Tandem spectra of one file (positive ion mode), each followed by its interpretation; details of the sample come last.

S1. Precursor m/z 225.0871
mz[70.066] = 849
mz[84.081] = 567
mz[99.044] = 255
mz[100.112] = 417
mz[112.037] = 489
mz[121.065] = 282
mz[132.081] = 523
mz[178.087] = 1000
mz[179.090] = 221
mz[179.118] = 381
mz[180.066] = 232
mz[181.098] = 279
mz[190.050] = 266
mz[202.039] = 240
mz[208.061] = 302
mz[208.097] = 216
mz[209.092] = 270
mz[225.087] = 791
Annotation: Ion C10H13N2O4+, likely [M+H]+ of C10H12N2O4; structure open. RT = 0.5 min.
Peak formulas, by exact mass: 225.087 C10H13N2O4+ precursor; 208.061 C10H10NO4+; 190.050 C10H8NO3+; 181.098 C9H13N2O2+; 180.066 C9H10NO3+; 132.081 C9H10N+; 121.065 C8H9O+; 99.044 C5H7O2+; 84.081 C5H10N+; 70.066 C4H8N+

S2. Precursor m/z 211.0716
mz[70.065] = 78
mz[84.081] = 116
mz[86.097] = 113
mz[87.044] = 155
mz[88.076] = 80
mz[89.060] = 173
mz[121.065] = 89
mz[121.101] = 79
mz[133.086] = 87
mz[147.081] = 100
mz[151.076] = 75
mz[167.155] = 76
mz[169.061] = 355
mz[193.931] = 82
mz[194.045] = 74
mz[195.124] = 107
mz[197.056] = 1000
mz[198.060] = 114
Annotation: Ion C9H11N2O4+, likely [M+H]+ of C9H10N2O4; structure open. RT = 1.1 min.
Peak formulas, by exact mass: 197.056 C8H9N2O4+; 194.045 C9H8NO4+; 169.061 C7H9N2O3+; 121.065 C8H9O+; 87.044 C4H7O2+; 70.065 C4H8N+

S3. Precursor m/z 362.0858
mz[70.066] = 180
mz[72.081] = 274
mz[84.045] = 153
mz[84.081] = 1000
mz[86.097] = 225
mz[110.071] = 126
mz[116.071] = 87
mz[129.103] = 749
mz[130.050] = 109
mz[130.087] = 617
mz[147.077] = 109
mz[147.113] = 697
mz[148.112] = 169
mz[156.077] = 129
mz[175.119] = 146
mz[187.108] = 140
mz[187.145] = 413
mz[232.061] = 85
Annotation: Fragments with one fitting formula: 156.077 C6H10N3O2+, 148.112 C10H14N+, 147.113 C6H15N2O2+, 147.077 C5H11N2O3+, 130.087 C6H12NO2+, 130.050 C5H8NO3+, 129.103 C6H13N2O+, 116.071 C5H10NO2+, 110.071 C5H8N3+, 86.097 C5H12N+, 84.081 C5H10N+, 84.045 C4H6NO+, 72.081 C4H10N+, 70.066 C4H8N+. Candidate ion formulas, none certain: C11H17N5O7P+ (93% of fragment height). RT = 0.2 min

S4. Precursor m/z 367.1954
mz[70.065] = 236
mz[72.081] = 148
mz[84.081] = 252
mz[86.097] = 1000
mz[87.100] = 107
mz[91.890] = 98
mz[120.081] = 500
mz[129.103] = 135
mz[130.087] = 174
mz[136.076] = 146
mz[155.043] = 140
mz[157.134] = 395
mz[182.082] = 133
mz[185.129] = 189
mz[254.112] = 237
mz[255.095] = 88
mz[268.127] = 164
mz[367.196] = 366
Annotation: Ion C15H28N4NaO5+, likely [M+Na]+ of C15H28N4O5; structure open. A better scan would help confirm this. RT = 2.1 min.
Peak formulas, by exact mass: 367.196 C15H28N4NaO5+ precursor; 268.127 C10H19N3NaO4+; 255.095 C9H16N2NaO5+; 254.112 C9H17N3NaO4+; 185.129 C9H17N2O2+; 182.082 C9H12NO3+; 157.134 C8H17N2O+; 155.043 C4H8N2NaO3+; 136.076 C8H10NO+; 130.087 C6H12NO2+; 129.103 C6H13N2O+; 120.081 C8H10N+; 86.097 C5H12N+; 84.081 C5H10N+; 72.081 C4H10N+; 70.065 C4H8N+

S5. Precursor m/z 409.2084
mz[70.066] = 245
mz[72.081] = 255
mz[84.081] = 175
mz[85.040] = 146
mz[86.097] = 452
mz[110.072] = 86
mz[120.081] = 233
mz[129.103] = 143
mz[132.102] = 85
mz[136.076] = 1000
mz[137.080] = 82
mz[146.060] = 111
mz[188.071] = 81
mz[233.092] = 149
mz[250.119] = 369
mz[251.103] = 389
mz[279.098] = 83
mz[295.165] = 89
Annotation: Ion C19H29N4O6+, likely [M+H]+ of C19H28N4O6; structure open. Likely class: Polypeptides. RT = 2.4 min.
Peak formulas, by exact mass: 295.165 C15H23N2O4+; 279.098 C13H15N2O5+; 251.103 C12H15N2O4+; 250.119 C12H16N3O3+; 233.092 C12H13N2O3+; 188.071 C11H10NO2+; 146.060 C9H8NO+; 136.076 C8H10NO+; 132.102 C6H14NO2+; 129.103 C6H13N2O+; 120.081 C8H10N+; 110.072 C5H8N3+; 86.097 C5H12N+; 85.040 C3H5N2O+; 84.081 C5H10N+; 72.081 C4H10N+; 70.066 C4H8N+
Chance of each structure for C19H28N4O6 [M+H]+: Asn-Tyr-Ile, CCC(C)C(NC(=O)C(Cc1ccc(O)cc1)NC(=O)C(N)CC(N)=O)C(=O)O (10%); Asn-Tyr-Leu, CC(C)CC(NC(=O)C(Cc1ccc(O)cc1)NC(=O)C(N)CC(N)=O)C(=O)O (7%); none of these (83%)

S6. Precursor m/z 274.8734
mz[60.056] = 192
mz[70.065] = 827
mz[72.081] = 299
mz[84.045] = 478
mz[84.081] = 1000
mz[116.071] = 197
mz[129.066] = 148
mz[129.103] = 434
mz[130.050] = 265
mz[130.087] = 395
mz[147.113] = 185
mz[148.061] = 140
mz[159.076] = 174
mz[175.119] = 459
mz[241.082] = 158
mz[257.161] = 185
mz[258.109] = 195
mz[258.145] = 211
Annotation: Fragments with one fitting formula: 72.081 C4H10N+, 70.065 C4H8N+. RT = 0.2 min

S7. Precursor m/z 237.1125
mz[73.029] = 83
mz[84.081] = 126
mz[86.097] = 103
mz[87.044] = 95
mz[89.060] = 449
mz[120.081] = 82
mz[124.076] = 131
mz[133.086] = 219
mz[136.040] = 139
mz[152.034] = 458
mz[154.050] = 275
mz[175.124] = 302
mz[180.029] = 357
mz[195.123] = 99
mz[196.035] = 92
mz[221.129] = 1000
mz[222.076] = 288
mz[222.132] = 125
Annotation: Fragments with one fitting formula: 120.081 C8H10N+, 89.060 C4H9O2+, 87.044 C4H7O2+, 86.097 C5H12N+, 84.081 C5H10N+, 73.029 C3H5O2+. RT = 2.2 min

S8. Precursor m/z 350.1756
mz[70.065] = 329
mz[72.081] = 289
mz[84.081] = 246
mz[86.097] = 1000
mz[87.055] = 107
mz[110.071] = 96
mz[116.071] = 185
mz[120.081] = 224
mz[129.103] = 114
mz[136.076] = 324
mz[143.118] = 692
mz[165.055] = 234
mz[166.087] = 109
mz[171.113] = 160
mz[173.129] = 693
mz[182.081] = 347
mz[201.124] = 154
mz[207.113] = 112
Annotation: Best ion formula, uncertain: C14H28N3O5S+. RT = 2.2 min.
Peak formulas, by exact mass: 207.113 C11H15N2O2+; 201.124 C9H17N2O3+; 182.081 C9H12NO3+; 173.129 C8H17N2O2+; 171.113 C8H15N2O2+; 166.087 C9H12NO2+; 165.055 C9H9O3+; 143.118 C7H15N2O+; 136.076 C8H10NO+; 129.103 C6H13N2O+; 120.081 C8H10N+; 116.071 C5H10NO2+; 110.071 C5H8N3+; 87.055 C3H7N2O+; 86.097 C5H12N+; 84.081 C5H10N+; 72.081 C4H10N+; 70.065 C4H8N+

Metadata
Source: Homo sapiens
MS platform: Q Exactive
Preparation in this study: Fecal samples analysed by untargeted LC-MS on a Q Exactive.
Clinical group: inflammatory bowel disease
Material: feces
Dataset: IBD Stool Samples Metabolomics
Keywords: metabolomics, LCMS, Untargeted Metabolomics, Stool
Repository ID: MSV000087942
